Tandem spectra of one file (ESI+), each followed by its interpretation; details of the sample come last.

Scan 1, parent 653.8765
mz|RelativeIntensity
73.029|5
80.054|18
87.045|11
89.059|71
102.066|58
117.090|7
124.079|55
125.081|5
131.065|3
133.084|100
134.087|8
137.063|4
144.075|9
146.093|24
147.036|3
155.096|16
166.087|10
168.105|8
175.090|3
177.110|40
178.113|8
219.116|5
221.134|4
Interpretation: By mass alone: 89.059 C4H9O2+, 87.045 C4H7O2+, 73.029 C3H5O2+. Commonly read as 89.059 (polyethylene glycol unit), though other structures fit. tR 4.6 min.

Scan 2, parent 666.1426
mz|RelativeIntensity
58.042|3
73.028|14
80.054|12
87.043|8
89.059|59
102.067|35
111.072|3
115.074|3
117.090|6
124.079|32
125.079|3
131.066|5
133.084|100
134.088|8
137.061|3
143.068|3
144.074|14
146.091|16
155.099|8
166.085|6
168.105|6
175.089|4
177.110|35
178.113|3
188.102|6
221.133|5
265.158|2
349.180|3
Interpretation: By mass alone: 89.059 C4H9O2+, 87.043 C4H7O2+, 73.028 C3H5O2+. Commonly read as 89.059 (polyethylene glycol unit), though other structures fit. tR 4.6 min.

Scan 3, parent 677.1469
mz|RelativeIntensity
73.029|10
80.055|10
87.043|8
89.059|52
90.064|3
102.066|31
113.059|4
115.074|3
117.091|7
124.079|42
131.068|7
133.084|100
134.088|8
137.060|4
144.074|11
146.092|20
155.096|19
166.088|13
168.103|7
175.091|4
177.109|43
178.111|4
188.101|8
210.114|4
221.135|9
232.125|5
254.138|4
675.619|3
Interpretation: By mass alone: 89.059 C4H9O2+, 87.043 C4H7O2+, 73.029 C3H5O2+. Commonly read as 89.059 (polyethylene glycol unit), though other structures fit. tR 4.6 min.

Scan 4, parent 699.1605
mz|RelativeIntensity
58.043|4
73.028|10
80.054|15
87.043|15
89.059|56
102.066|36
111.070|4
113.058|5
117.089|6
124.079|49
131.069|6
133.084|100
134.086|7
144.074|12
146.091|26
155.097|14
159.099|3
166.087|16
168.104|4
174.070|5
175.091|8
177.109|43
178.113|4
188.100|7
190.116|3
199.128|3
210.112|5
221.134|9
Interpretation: By mass alone: 89.059 C4H9O2+, 87.043 C4H7O2+, 73.028 C3H5O2+. Commonly read as 89.059 (polyethylene glycol unit), though other structures fit. tR 4.7 min.

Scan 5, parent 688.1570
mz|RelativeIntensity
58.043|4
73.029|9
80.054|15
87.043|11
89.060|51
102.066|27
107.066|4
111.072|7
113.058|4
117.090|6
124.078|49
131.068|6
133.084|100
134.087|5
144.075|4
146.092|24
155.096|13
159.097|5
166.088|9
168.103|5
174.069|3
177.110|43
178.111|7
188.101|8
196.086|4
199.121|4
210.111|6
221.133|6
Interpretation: By mass alone: 89.060 C4H9O2+, 87.043 C4H7O2+, 73.029 C3H5O2+. Commonly read as 89.060 (polyethylene glycol unit), though other structures fit. tR 4.7 min.

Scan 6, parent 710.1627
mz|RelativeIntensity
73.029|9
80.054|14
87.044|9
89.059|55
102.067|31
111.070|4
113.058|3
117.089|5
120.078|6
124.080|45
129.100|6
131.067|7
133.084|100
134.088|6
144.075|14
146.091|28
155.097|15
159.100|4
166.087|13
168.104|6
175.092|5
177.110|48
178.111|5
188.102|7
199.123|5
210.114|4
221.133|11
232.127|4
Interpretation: By mass alone: 89.059 C4H9O2+, 87.044 C4H7O2+, 73.029 C3H5O2+. Commonly read as 89.059 (polyethylene glycol unit), though other structures fit. tR 4.7 min.

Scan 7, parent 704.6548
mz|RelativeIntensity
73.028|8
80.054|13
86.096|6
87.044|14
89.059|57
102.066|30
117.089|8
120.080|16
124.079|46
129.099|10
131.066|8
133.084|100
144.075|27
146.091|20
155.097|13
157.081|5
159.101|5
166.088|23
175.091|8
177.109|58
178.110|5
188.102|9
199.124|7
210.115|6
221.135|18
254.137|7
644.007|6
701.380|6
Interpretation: By mass alone: 144.075 C5H10N3O2+, 89.059 C4H9O2+, 87.044 C4H7O2+, 86.096 C5H12N+, 73.028 C3H5O2+. Commonly read as 89.059 (polyethylene glycol unit), though other structures fit. tR 4.7 min.

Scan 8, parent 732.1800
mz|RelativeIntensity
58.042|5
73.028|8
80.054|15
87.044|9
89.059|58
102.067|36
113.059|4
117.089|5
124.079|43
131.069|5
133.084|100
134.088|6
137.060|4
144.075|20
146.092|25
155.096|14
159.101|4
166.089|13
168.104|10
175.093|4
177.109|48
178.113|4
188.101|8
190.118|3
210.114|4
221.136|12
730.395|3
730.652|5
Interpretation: By mass alone: 144.075 C5H10N3O2+, 89.059 C4H9O2+, 87.044 C4H7O2+, 73.028 C3H5O2+. Commonly read as 89.059 (polyethylene glycol unit), though other structures fit. tR 4.7 min.

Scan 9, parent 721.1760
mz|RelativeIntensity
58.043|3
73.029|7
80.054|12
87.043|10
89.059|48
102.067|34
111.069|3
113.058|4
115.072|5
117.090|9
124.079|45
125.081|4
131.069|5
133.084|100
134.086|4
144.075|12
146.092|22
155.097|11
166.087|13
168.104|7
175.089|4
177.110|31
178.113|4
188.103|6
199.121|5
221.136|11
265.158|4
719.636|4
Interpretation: By mass alone: 89.059 C4H9O2+, 87.043 C4H7O2+, 73.029 C3H5O2+. Commonly read as 89.059 (polyethylene glycol unit), though other structures fit. tR 4.7 min.

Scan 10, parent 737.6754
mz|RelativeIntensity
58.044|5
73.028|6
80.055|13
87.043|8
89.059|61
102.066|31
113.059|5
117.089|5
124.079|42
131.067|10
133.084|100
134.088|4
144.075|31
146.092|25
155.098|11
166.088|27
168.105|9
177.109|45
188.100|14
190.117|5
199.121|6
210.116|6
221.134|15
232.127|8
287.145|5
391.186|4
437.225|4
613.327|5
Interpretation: By mass alone: 144.075 C5H10N3O2+, 89.059 C4H9O2+, 87.043 C4H7O2+, 73.028 C3H5O2+. Commonly read as 89.059 (polyethylene glycol unit), though other structures fit. tR 4.7 min.

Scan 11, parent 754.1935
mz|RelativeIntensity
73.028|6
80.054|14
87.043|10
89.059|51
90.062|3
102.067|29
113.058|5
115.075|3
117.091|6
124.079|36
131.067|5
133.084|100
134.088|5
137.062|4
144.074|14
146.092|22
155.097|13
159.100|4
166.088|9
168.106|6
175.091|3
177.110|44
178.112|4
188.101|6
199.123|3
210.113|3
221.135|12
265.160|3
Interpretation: By mass alone: 89.059 C4H9O2+, 87.043 C4H7O2+, 73.028 C3H5O2+. Commonly read as 89.059 (polyethylene glycol unit), though other structures fit. tR 4.7 min.

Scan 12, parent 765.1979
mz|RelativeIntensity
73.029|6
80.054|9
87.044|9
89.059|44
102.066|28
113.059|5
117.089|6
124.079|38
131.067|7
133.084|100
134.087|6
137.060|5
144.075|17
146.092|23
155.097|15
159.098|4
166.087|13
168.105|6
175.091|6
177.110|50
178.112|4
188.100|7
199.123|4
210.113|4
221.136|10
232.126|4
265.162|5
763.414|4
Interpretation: By mass alone: 89.059 C4H9O2+, 87.044 C4H7O2+, 73.029 C3H5O2+. Commonly read as 89.059 (polyethylene glycol unit), though other structures fit. tR 4.7 min.

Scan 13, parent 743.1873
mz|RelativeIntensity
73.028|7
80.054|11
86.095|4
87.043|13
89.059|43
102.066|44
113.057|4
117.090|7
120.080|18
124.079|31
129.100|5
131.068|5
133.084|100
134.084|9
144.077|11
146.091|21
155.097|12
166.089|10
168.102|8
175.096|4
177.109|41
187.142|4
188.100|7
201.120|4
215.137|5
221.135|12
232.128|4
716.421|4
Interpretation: By mass alone: 89.059 C4H9O2+, 87.043 C4H7O2+, 73.028 C3H5O2+. Commonly read as 89.059 (polyethylene glycol unit), though other structures fit. tR 4.7 min.

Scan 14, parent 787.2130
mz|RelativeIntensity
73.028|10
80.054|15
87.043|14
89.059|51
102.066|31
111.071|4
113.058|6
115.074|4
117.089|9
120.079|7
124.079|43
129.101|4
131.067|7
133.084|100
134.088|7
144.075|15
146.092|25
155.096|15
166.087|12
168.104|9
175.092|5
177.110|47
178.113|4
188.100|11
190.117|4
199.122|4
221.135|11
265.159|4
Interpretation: By mass alone: 144.075 C5H10N3O2+, 89.059 C4H9O2+, 87.043 C4H7O2+, 73.028 C3H5O2+. Commonly read as 89.059 (polyethylene glycol unit), though other structures fit. tR 4.7 min.

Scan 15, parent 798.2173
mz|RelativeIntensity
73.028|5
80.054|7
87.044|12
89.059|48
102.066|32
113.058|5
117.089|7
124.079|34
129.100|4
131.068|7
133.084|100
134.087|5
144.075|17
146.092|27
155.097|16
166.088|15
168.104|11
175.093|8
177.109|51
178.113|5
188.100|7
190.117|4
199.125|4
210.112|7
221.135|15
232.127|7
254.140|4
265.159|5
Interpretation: By mass alone: 89.059 C4H9O2+, 87.044 C4H7O2+, 73.028 C3H5O2+. Commonly read as 89.059 (polyethylene glycol unit), though other structures fit. tR 4.8 min.

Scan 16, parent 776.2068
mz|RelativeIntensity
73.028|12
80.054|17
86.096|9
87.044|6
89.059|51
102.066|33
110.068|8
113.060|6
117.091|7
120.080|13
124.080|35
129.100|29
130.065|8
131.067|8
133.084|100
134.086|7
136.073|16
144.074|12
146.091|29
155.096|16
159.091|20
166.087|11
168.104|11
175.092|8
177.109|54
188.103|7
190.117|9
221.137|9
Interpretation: By mass alone: 89.059 C4H9O2+, 87.044 C4H7O2+, 86.096 C5H12N+, 73.028 C3H5O2+. Commonly read as 89.059 (polyethylene glycol unit), though other structures fit. tR 4.8 min.

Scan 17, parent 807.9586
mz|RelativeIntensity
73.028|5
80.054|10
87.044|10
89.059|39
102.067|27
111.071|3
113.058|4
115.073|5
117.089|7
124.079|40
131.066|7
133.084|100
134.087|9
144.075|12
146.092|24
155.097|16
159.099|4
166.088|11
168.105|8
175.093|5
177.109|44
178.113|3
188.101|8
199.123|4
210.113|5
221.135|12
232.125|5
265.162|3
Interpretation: By mass alone: 144.075 C5H10N3O2+, 89.059 C4H9O2+, 87.044 C4H7O2+. Commonly read as 89.059 (polyethylene glycol unit), though other structures fit. tR 4.8 min.

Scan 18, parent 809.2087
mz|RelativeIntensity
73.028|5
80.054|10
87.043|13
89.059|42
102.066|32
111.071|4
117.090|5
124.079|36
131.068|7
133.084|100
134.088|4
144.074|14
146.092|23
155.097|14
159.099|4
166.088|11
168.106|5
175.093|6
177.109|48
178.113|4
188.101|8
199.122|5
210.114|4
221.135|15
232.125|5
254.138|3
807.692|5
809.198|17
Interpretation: By mass alone: 89.059 C4H9O2+, 87.043 C4H7O2+, 73.028 C3H5O2+. Commonly read as 89.059 (polyethylene glycol unit), though other structures fit. tR 4.8 min.

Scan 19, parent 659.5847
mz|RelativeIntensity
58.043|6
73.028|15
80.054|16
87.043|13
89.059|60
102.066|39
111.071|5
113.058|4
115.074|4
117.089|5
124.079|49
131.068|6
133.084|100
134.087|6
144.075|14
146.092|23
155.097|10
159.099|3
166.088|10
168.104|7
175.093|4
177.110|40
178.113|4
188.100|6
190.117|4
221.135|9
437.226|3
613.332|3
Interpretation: By mass alone: 89.059 C4H9O2+, 87.043 C4H7O2+, 73.028 C3H5O2+. Commonly read as 89.059 (polyethylene glycol unit), though other structures fit. tR 4.8 min.

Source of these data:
Sample origin: Homo sapiens
Mass spectrometer: impact
Material: intestinal biopsy
Clinical group: inflammatory bowel disease
